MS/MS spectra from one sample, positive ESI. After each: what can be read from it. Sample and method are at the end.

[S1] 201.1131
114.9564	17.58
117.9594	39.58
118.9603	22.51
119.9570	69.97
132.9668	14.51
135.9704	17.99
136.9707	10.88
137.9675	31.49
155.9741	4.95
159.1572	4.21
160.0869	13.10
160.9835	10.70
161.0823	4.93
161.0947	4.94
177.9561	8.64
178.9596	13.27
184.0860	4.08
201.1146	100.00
Reads as inorganic or metal-containing ion. Confidence 0.80. Observed at 9.2 min.

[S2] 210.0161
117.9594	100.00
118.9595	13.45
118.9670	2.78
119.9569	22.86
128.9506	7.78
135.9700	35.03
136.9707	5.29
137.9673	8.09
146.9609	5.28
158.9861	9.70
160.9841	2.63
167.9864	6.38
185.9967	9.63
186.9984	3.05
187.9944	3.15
Reads as inorganic or metal-containing ion. Confidence 0.80. Observed at 9.1 min.

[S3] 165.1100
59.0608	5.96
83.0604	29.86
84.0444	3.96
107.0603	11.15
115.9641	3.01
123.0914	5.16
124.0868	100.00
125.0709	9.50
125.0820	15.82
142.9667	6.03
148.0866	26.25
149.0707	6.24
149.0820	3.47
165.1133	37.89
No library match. No confident formula. Observed at 9.5 min.

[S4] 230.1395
58.0656	1.73 C3H8N+
118.9495	12.27
119.9572	4.25
120.9650	2.62
136.9603	4.44
148.0864	25.37 C8H10N3+ (loss of C4H6N2)
149.0715	6.10
149.0830	9.11 C7H9N4+ (loss of C5H7N)
151.9001	2.28
165.9634	9.33
172.0876	7.34 C10H10N3+ (loss of C2H6N2)
188.1188	4.06 C11H14N3+ (loss of CH2N2)
189.1140	17.09 C10H13N4+ (loss of C2H3N)
190.0971	3.05
213.1151	2.36
230.1413	100.00 precursor
Ion formula C12H16N5+; adduct and structure open. A better scan would help confirm this. Confidence 0.98. Observed at 9.4 min.

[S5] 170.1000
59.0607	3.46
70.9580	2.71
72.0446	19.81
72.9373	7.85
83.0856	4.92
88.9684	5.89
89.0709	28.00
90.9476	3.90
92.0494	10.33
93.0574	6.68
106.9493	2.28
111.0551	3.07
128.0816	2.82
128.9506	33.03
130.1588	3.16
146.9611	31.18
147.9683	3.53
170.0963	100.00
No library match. No confident formula. Observed at 9.4 min.

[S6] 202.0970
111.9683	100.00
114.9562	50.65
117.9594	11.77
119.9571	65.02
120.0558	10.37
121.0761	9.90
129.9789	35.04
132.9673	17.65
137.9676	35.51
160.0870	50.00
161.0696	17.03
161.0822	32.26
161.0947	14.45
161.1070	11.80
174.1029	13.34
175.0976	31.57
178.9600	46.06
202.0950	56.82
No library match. No confident formula. Precursor loses CO to 174.1029, C2H2O to 160.0870. Observed at 9.5 min.

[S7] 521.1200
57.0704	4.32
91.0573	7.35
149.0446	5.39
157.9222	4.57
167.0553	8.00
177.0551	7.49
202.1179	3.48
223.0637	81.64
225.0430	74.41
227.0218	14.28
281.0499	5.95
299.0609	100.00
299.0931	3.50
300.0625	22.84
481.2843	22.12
Reads as siloxane background ion. Confidence 0.95. Observed at 9.4 min.

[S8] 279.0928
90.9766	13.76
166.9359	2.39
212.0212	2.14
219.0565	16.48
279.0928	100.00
Ion formula C18H16OP+; adduct and structure open. A better scan would help confirm this. Observed at 9.5 min.

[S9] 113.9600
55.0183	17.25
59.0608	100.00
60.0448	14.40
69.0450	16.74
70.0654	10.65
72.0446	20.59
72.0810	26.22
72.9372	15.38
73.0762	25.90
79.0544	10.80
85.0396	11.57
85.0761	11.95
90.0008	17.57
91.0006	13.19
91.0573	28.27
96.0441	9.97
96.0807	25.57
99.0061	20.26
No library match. No confident formula. Observed at 9.4 min.

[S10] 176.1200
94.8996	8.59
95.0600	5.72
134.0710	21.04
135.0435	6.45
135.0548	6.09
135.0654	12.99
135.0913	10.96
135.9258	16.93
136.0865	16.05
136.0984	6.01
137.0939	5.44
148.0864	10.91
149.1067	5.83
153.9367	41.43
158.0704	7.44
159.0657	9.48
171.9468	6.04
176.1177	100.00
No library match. No confident formula. Observed at 9.1 min.

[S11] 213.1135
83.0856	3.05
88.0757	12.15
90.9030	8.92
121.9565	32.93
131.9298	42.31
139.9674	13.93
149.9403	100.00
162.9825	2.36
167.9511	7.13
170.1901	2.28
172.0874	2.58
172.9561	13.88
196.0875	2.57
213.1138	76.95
Reads as inorganic or metal-containing ion. A better scan would help confirm this. Confidence 0.78. Observed at 9.4 min.

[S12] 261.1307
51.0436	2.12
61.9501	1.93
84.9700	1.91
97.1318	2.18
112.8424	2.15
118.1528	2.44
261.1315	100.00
Ion formula C10H22NaO6+; adduct and structure open. This ion alone may not settle the call. Observed at 9.5 min.

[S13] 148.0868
64.9275	1.12
66.0341	1.09 C4H4N+ (loss of C4H6N2)
80.0495	1.65 C5H6N+ (loss of C3H4N2)
107.0603	4.51 C6H7N2+ (loss of C2H3N)
108.0555	2.89 C5H6N3+ (loss of C3H4)
108.0680	0.88 C6H8N2+•
121.0756	2.97 C7H9N2+ (loss of HCN)
122.0712	1.12 C6H8N3+ (loss of C2H2)
123.9643	5.86
124.9680	4.30
131.0605	0.89 C8H7N2+ (loss of NH3)
148.0867	100.00 precursor
Ion formula C8H10N3+; adduct and structure open. Confidence 1.00. Observed at 9.2 min.

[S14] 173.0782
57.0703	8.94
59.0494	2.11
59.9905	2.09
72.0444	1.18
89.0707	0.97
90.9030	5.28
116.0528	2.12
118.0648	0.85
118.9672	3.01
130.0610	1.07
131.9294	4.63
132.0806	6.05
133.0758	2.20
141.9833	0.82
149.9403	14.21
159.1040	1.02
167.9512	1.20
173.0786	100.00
Reads as inorganic or metal-containing ion. A better scan would help confirm this. Confidence 0.78. Observed at 9.2 min.

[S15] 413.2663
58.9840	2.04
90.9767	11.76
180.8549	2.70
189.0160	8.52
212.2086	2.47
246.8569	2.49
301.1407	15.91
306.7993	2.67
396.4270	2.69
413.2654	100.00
[M+Na]+ of C24H38O4; a weak lead is Dioctyl Phthalate, CCCCCCCCOC(=O)c1ccccc1C(=O)OCCCCCCCC or something close to it. Observed at 9.3 min.

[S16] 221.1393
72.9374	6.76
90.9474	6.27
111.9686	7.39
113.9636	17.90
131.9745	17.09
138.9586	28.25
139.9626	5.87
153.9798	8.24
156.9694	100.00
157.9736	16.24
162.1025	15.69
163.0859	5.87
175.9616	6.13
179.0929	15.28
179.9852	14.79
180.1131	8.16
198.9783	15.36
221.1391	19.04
Reads as inorganic or metal-containing ion. Confidence 0.80. Observed at 9.4 min.

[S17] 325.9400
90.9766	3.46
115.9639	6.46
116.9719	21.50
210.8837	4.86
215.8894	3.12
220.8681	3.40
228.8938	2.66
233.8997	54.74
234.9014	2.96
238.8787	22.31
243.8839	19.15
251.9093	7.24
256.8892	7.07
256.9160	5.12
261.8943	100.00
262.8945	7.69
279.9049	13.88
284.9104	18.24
Reads as inorganic or metal-containing ion. Confidence 0.80. Observed at 9.3 min.

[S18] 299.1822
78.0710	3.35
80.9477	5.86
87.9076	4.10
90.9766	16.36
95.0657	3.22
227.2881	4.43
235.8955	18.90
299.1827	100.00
Reads as inorganic or metal-containing ion. Confidence 0.80. Observed at 9.4 min.

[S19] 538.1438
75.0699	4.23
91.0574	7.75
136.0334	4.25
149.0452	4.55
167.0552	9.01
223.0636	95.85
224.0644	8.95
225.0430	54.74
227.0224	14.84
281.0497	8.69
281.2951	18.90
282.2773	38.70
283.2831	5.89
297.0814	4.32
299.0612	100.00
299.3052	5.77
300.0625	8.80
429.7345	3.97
Reads as siloxane background ion. Confidence 0.95. Observed at 9.4 min.

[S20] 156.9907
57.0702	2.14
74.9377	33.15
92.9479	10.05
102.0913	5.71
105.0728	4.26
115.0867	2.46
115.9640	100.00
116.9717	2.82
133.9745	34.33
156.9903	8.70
Reads as inorganic or metal-containing ion. Confidence 0.80. Observed at 9.4 min.

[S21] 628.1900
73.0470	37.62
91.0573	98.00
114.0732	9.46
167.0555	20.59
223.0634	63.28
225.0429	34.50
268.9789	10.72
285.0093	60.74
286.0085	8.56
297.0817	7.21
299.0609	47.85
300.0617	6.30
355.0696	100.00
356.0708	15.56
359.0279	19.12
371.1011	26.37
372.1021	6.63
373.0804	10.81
Reads as siloxane background ion. Confidence 0.95. Observed at 9.2 min.

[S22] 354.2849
55.0547	2.83
57.0703	3.52
59.0498	16.75 C3H7O+
87.0441	3.32
89.0604	3.04
91.0575	6.90
101.0963	2.84
103.0753	100.00 C5H11O2+
104.0788	3.38
113.9640	3.14
212.9559	3.10
276.8730	3.97
285.0093	3.84
308.9002	18.81
331.9136	3.56
C17H40NO6+; most likely C17H36O6 as [M+NH4]+. No structure assigned. Class: Organooxygen compounds. Confidence 0.73. Observed at 9.3 min.
Ranked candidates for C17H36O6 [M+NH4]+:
CCCCOCCOCCOCOCCOCCOCCCC 0.21
CCCCCCOCCOCCOCCOCCOCCOC 0.07
none of these 0.72

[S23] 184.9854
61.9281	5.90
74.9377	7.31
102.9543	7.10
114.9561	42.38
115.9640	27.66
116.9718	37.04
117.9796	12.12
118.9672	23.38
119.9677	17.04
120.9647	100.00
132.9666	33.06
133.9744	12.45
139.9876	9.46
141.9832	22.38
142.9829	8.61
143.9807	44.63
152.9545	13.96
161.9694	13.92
Reads as inorganic or metal-containing ion. Confidence 0.80. Observed at 9.2 min.

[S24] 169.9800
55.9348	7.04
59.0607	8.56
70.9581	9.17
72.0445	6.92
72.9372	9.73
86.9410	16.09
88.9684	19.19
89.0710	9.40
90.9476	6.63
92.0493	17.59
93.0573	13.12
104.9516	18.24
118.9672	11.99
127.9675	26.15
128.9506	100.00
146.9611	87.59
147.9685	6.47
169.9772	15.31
Reads as inorganic or metal-containing ion. Confidence 0.80. Observed at 9.2 min.

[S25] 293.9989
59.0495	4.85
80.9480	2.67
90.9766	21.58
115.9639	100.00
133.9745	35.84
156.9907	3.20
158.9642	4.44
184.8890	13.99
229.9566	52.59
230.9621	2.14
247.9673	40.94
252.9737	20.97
Reads as inorganic or metal-containing ion. Confidence 0.80. Observed at 9.2 min.

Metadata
Source given for the study: food fermentation metagenome
Acquired on: Q Exactive
Preparation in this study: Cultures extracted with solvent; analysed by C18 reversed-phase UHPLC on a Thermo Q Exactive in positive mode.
Method: C18 RP-UHPLC positive, Q Exactive
Study: cheese cultures - Jan 2018
